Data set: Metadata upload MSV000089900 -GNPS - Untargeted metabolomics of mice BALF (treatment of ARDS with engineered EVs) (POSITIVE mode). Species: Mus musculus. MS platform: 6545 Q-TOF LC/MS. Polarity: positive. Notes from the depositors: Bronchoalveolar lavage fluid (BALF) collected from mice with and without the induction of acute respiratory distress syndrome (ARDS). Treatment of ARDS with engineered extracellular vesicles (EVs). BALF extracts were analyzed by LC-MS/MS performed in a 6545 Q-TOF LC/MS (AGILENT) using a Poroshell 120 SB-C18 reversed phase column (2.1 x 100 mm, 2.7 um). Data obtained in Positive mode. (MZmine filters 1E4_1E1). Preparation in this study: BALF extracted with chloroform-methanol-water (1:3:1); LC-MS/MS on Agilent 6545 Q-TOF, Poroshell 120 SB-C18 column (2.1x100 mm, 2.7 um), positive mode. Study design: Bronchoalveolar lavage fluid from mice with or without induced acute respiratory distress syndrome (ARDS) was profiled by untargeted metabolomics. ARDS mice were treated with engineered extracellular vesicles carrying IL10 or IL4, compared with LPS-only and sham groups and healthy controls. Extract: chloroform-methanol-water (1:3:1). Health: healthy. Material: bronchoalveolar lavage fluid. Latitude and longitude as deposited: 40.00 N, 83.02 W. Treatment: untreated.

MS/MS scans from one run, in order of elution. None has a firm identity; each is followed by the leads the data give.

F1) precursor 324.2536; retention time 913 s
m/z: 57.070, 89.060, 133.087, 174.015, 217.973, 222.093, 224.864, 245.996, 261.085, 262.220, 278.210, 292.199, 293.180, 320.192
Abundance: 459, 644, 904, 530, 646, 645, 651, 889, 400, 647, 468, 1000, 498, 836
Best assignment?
Mass differences fit C2H6O to 278.210. No confident formula. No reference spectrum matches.

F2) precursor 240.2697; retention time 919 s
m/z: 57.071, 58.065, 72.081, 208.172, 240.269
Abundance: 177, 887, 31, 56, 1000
annotation: C4H9+, C3H8N+, -, -, C16H34N+ precursor
Annotation?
Ion C16H34N+, likely [M+H]+ of C16H33N; structure open.

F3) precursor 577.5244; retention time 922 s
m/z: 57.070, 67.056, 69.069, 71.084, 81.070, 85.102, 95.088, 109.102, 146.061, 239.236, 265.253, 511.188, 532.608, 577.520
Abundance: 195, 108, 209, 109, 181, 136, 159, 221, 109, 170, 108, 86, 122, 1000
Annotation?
Ion formula probably C37H69O4+.

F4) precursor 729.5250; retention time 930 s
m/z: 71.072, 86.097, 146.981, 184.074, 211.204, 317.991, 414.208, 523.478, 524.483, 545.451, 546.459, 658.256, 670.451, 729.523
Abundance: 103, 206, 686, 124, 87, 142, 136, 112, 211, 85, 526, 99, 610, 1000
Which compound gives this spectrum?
Ion formula probably C38H76NNaO8P+. The selected precursor is its M+1 isotope peak.

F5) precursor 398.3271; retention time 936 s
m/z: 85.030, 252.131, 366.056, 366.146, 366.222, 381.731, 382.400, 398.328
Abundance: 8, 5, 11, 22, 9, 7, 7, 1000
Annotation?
Ion formula probably C23H44NO4+. This scan alone may not settle the call.

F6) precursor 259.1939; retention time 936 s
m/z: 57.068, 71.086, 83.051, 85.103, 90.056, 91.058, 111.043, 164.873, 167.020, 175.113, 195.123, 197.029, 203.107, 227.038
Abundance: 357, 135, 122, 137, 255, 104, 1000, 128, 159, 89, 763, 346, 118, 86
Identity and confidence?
No confident formula. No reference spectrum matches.

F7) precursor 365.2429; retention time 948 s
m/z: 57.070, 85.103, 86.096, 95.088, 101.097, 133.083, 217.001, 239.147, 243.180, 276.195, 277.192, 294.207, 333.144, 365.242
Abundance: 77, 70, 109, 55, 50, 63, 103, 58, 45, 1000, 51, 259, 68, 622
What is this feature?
Tentative formulas, best first: C20H33N2O4+, score 0.10. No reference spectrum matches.

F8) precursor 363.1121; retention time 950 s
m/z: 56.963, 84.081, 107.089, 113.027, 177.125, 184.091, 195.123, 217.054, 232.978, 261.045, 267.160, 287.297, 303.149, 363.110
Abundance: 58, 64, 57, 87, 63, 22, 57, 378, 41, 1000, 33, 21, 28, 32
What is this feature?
Mass differences fit C6H10O4 to 217.054. No confident formula. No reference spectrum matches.

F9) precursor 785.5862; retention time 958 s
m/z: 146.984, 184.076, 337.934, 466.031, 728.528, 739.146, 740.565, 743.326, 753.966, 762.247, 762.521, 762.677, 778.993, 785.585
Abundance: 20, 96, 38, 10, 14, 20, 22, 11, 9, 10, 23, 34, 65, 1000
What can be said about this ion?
Ion formula probably C43H82N2O8P+.

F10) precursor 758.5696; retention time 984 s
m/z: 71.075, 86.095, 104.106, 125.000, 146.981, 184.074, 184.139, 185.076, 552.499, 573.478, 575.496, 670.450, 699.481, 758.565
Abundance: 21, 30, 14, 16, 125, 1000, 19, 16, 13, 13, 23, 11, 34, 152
annotation: -, -, -, -, -, C5H15NO4P+, -, -, -, -, -, -, -, C42H81NO8P+ precursor
Identity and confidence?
Ion C42H81NO8P+, likely [M+H]+ of C42H80NO8P; structure open.

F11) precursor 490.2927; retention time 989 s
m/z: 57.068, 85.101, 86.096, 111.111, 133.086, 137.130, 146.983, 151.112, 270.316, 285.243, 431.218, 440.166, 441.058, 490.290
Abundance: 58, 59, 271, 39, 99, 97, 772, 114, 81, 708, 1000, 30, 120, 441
annotation: -, C6H13+, C5H12N+, -, C6H13O3+, -, C2H5NaO4P+, C10H15O+, C18H40N+, C17H33O3+, C19H37NaO7P+, -, -, C22H46NNaO7P+ precursor
What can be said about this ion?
A weak lead: LPC 14:0, C22H46NO7P, [M+Na]+.

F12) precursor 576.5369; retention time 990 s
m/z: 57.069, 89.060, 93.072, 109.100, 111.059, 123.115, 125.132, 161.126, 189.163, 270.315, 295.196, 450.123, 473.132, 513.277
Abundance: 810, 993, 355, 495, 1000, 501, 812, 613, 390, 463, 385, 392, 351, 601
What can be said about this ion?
No confident formula. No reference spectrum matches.

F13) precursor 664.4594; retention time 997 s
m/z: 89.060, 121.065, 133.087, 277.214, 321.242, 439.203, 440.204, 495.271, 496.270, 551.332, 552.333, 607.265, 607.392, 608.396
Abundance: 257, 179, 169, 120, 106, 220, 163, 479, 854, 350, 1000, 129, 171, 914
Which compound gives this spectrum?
Mass differences fit C4H8 to 608.396. Tentative formulas, best first: C34H67NO9P+, score 0.33. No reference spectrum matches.

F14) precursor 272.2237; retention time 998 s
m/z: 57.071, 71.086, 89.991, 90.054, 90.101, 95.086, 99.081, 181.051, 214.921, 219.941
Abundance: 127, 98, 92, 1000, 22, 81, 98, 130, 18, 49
annotation: C4H9+, C5H11+, -, C3H8NO2+, -, C7H11+, C6H11O+, -, -, -
What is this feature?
Tentatively N-Dodecanoyl-N-methylglycine, CCCCCCCCCCCC(=O)N(C)CC(=O)O or a related isomer (C15H29NO3, [M+H]+). Likely class: Carboxylic acids and derivatives.
Possible structures for C15H29NO3 [M+H]+ (probability): N-Dodecanoyl-N-methylglycine, CCCCCCCCCCCC(=O)N(C)CC(=O)O: 0.53; 2-(dodecanoylamino)propanoic acid, CCCCCCCCCCCC(=O)NC(C)C(=O)O: 0.16; other: 0.31

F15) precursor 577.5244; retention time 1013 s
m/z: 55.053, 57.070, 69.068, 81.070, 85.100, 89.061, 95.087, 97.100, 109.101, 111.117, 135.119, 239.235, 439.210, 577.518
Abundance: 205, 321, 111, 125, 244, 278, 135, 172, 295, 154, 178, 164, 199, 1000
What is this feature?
Ion formula probably C37H69O4+. This spectrum alone may not be enough to confirm it.
